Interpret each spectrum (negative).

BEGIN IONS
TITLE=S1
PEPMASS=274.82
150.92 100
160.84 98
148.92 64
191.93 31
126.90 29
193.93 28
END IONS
Likely inorganic or metal-containing ion. This scan alone may not settle the call. (p = 0.78). RT = 0.4 min

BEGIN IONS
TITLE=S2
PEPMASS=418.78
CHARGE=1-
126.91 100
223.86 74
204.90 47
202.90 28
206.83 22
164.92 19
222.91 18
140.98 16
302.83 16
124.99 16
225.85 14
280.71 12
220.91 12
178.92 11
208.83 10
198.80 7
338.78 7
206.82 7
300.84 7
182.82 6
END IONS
Likely inorganic or metal-containing ion. This scan alone may not settle the call. (p = 0.78). RT = 0.5 min

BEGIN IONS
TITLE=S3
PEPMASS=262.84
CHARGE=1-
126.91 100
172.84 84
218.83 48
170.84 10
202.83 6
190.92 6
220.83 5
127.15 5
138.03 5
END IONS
Likely inorganic or metal-containing ion. This scan alone may not settle the call. (p = 0.78). RT = 0.5 min

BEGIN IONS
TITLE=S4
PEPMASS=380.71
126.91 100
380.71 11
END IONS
Likely inorganic or metal-containing ion. This scan alone may not settle the call. (p = 0.78). RT = 0.5 min

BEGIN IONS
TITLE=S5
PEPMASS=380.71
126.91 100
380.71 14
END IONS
Likely inorganic or metal-containing ion. This scan alone may not settle the call. (p = 0.78). RT = 0.5 min

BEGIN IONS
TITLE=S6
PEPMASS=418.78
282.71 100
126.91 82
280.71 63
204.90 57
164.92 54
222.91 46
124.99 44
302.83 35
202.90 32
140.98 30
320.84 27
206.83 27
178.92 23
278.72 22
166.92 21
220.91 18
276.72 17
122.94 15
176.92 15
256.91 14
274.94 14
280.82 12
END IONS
Likely inorganic or metal-containing ion. This scan alone may not settle the call. (p = 0.78). RT = 0.6 min

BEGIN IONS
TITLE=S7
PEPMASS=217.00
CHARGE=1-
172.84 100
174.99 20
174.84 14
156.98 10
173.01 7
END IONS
Likely inorganic or metal-containing ion. This scan alone may not settle the call. (p = 0.78). RT = 0.7 min

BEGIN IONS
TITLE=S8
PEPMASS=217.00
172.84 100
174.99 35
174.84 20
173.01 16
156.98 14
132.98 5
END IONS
Likely inorganic or metal-containing ion. This scan alone may not settle the call. (p = 0.78). RT = 0.7 min

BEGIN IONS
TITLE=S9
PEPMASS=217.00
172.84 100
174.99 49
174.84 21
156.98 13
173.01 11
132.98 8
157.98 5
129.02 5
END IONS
Likely inorganic or metal-containing ion. This scan alone may not settle the call. (p = 0.78). RT = 0.7 min

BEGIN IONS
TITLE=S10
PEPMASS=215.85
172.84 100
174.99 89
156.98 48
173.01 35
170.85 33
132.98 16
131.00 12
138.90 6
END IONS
Likely inorganic or metal-containing ion. This scan alone may not settle the call. (p = 0.78). RT = 0.8 min

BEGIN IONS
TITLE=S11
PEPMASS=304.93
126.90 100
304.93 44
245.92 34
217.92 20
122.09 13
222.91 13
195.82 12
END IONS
Likely inorganic or metal-containing ion. This scan alone may not settle the call. (p = 0.78). RT = 4.5 min

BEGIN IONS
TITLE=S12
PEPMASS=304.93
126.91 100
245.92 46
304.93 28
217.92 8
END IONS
Likely inorganic or metal-containing ion. This scan alone may not settle the call. (p = 0.78). RT = 4.5 min

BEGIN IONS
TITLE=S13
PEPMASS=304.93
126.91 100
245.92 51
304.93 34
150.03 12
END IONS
Likely inorganic or metal-containing ion. This scan alone may not settle the call. (p = 0.78). RT = 4.5 min

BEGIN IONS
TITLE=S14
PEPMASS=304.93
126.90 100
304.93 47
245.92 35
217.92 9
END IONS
Likely inorganic or metal-containing ion. This scan alone may not settle the call. (p = 0.78). RT = 4.6 min

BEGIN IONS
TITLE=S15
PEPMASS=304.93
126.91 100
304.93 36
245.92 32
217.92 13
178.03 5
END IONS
Likely inorganic or metal-containing ion. This scan alone may not settle the call. (p = 0.78). RT = 4.6 min

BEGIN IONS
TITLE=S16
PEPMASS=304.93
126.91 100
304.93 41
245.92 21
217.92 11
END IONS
Likely inorganic or metal-containing ion. This scan alone may not settle the call. (p = 0.78). RT = 4.6 min

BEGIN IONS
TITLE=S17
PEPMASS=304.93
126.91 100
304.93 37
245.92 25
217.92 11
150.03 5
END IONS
Likely inorganic or metal-containing ion. This scan alone may not settle the call. (p = 0.78). RT = 4.6 min

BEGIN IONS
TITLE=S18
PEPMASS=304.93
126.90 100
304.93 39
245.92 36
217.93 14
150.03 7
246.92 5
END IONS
Likely inorganic or metal-containing ion. This scan alone may not settle the call. (p = 0.78). RT = 4.7 min

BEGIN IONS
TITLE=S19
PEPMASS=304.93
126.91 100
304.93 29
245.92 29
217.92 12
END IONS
Likely inorganic or metal-containing ion. This scan alone may not settle the call. (p = 0.78). RT = 4.7 min

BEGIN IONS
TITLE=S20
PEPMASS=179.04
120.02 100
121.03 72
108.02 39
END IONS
C9H7O4-; most likely C9H8O4 as [M-H]-. No structure assigned. This scan alone may not settle the call. (p = 0.87). RT = 4.7 min.
Ranked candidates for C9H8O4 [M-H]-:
  4-Hydroxyphenylpyruvate, O=C(O)C(=O)Cc1ccc(O)cc1, p=0.14
  3-hydroxy-6-methoxy-3H-2-benzofuran-1-one, COc1ccc2c(c1)C(=O)OC2O, p=0.07
  none of these, p=0.79

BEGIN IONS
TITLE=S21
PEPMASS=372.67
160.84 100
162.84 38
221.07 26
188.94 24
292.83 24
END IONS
Likely inorganic or metal-containing ion. This scan alone may not settle the call. (p = 0.78). RT = 4.8 min

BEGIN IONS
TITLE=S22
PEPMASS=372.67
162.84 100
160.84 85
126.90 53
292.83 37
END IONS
Likely inorganic or metal-containing ion. This scan alone may not settle the call. (p = 0.78). RT = 4.8 min

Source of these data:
Organism or sample type: Asparagopsis taxiformis
Instrument: Bruker timsTOF
This injection: time: Winter; material: gametophyte thalli; sampling year: 2023; temp: 17; sample source: sample
Dataset: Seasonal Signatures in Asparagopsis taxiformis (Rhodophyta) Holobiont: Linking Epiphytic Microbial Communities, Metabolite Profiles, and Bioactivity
